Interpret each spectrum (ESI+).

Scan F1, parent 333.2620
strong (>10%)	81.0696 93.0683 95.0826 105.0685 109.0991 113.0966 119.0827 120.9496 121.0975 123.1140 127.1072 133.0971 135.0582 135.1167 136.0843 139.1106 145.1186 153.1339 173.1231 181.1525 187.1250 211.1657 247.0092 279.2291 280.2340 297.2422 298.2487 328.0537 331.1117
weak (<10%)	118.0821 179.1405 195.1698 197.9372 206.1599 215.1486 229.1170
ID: Composition C18H37O5+; not identified further. This scan alone may not settle the call. Some main peaks are unassigned, so the spectrum may be mixed. Retention time: 4.8 min.

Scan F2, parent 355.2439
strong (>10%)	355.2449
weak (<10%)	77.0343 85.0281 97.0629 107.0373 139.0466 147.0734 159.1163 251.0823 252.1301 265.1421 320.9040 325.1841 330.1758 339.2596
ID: Tentative composition C18H36NaO5+. This ion alone may not settle the call. Retention time: 4.8 min.

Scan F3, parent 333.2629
strong (>10%)	113.0951 [C7H13O+] 127.1099 279.2303 [C18H31O2+ loss of 3 H2O]
weak (<10%)	81.0672 83.0844 85.0638 [C5H9O+] 95.0470 95.0866 109.0993 110.0747 121.0999 122.1070 123.1184 135.1137 137.1220 139.1105 [C9H15O+] 147.1150 149.1336 153.1251 167.1433 [C11H19O+] 169.1231 181.1537 183.1385 [C11H19O2+] 185.1198 187.1311 195.1364 199.1351 201.1445 203.1268 [C10H19O4+] 217.1445 261.2157 262.2273 280.2318 297.2424 [C18H33O3+ loss of 2 H2O] 320.1355 330.0139
ID: C18H37O5+; most likely C18H36O5 as [M+H]+. No structure assigned. This scan alone may not settle the call. Retention time: 4.8 min.
Structure candidates for C18H36O5 [M+H]+, most likely first: Isophloionolic acid, O=C(O)CCCCCCCC(O)C(O)CCCCCCCCO, p=11%; 9,10,13-trihydroxystearic acid, CCCCCC(O)CCC(O)C(O)CCCCCCCC(=O)O, p=3%; 9,10,12-trihydroxyoctadecanoic acid, CCCCCCC(O)CC(O)C(O)CCCCCCCC(=O)O, p=3%; not listed, p=83%

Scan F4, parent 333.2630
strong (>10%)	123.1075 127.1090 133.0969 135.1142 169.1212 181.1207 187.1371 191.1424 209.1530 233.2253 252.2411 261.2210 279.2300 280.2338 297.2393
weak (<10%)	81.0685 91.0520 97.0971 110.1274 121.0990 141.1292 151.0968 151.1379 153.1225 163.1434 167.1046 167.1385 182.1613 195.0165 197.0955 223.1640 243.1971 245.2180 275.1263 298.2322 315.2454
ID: Tentative composition C18H37O5+. Retention time: 4.8 min.

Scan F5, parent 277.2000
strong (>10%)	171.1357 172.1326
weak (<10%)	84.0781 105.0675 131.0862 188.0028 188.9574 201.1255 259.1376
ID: Tentative composition C14H29O5+. This scan alone may not settle the call. Some main peaks are unassigned, so the spectrum may be mixed. Retention time: 4.9 min.

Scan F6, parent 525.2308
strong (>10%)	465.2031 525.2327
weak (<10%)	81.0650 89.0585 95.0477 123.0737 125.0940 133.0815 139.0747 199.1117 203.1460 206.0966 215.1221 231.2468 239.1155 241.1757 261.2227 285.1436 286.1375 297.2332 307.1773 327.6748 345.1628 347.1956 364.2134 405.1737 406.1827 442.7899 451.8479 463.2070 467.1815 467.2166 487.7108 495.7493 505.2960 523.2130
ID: Tentative composition C24H38NaO11+. This scan alone may not settle the call. Retention time: 4.9 min.

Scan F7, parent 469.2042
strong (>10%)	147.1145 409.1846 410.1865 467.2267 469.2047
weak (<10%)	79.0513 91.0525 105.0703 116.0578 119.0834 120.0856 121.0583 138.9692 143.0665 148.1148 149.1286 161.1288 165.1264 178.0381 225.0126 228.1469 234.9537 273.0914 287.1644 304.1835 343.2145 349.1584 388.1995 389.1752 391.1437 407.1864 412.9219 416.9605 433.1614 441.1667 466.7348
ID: Tentative composition C21H34NaO10+. Retention time: 4.9 min.

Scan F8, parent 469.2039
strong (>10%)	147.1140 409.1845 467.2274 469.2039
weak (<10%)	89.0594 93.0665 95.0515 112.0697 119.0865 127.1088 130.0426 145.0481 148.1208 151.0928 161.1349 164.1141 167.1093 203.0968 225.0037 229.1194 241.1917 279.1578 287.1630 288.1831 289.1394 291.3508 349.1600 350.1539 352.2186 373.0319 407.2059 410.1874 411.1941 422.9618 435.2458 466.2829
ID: Tentative composition C21H34NaO10+. Retention time: 4.9 min.

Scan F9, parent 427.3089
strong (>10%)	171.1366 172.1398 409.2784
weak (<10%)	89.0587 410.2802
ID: Ranked ion formulas (unconfirmed): C25H39N4O2+ 0.13; C22H43N4O2S+ 0.13. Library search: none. Retention time: 5.0 min.

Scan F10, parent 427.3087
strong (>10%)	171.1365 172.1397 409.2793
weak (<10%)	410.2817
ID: Ranked ion formulas (unconfirmed): C25H39N4O2+ 0.11. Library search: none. Retention time: 5.0 min.

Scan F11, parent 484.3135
strong (>10%)	171.1367 [C10H19O2+] 172.1395 484.3106 [C22H46NO10+ precursor]
weak (<10%)	103.0377 303.2207 467.2830 [C22H43O10+ loss of NH3]
ID: Likely CCCCCCCC(=O)OCCOCCOCCOCCOCCOCCOCC(=O)O (C22H42O10, [M+NH4]+). Class: Carboxylic acids and derivatives. Retention time: 5.0 min.
Structure candidates for C22H42O10 [M+NH4]+, most likely first: CCCCCCCC(=O)OCCOCCOCCOCCOCCOCCOCC(=O)O, p=77%; not listed, p=23%

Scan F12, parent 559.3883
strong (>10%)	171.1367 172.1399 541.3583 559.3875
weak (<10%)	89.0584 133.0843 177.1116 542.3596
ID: Ranked ion formulas (unconfirmed): C31H51N4O5+ 0.09. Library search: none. Retention time: 5.0 min.

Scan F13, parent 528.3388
strong (>10%)	171.1368 [C10H19O2+] 528.3347 [C24H50NO11+ precursor]
weak (<10%)	89.0598 103.0367 172.1379 235.1129 511.3193
ID: Tentative composition C24H50NO11+. This scan alone may not settle the call. Retention time: 5.0 min.

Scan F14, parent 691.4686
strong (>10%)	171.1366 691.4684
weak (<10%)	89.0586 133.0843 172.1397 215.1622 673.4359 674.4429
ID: Tentatively CCCCCCCC(=O)OCCOCCOCCOCCOCCOCCOCCOCCOCCOCCOCCOCCO (C32H64O14, [M+NH4]+). The selected precursor is its M+1 isotope peak. Retention time: 5.1 min.

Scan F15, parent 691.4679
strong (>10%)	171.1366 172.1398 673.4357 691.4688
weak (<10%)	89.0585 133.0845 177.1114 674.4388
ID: Tentatively CCCCCCCC(=O)OCCOCCOCCOCCOCCOCCOCCOCCOCCOCCOCCOCCO (C32H64O14, [M+NH4]+). The selected precursor is its M+1 isotope peak. Retention time: 5.1 min.

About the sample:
Organism: Homo sapiens
Mass spectrometer: maXis
Study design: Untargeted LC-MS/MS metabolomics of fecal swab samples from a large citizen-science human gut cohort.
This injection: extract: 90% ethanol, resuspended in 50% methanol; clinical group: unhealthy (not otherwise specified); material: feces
Title: AmericanGut3K dataset
